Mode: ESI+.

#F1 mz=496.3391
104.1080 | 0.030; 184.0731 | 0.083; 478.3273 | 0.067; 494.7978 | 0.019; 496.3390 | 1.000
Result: Best ion formula, uncertain: C24H51NO7P+. Elutes at 172 s.

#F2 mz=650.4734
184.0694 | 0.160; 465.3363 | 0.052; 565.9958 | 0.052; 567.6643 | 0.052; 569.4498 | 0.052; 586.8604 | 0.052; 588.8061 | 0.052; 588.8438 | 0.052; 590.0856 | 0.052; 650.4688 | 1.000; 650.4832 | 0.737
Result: Best ion formula, uncertain: C34H69NO8P+. Elutes at 378 s.

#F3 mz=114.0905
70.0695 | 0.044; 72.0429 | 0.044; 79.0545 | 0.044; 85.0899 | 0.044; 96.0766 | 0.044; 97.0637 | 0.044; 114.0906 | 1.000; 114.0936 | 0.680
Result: C6H12NO+; most likely C6H11NO as [M+H]+. No structure assigned. Confidence 0.93. Elutes at 535 s.
Candidates for C6H11NO [M+H]+, with the chance of each: Caprolactam, OC1=NCCCCC1 (0.30) | other (0.70)
Peak formulas, by exact mass: m/z 72.0429 C3H6NO+ (C3H6 lost) | m/z 79.0545 C6H7+ (H2O + NH3 lost) | m/z 97.0637 C6H9O+ (NH3 lost) | m/z 114.0906 C6H12NO+ precursor

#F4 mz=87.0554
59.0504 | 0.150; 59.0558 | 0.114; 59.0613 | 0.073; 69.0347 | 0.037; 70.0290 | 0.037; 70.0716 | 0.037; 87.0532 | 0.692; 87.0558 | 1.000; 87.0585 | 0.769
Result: Best ion formula, uncertain: C3H7N2O+. The call may need more than this one scan. Elutes at 728 s.

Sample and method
Source: Homo sapiens
Preparation in this study: Plasma lipid extraction; UPLC (ACQUITY H-Class) coupled to TripleTOF 5600 mass spectrometer.
Clinical group: healthy control
Material: plasma
Study: Comparable plasma lipid changes in patients with high-grade cervical intraepithelial neoplasia and patients with cervical cancer
Keywords: Cervical cancer, Lipid metabolism
Accession: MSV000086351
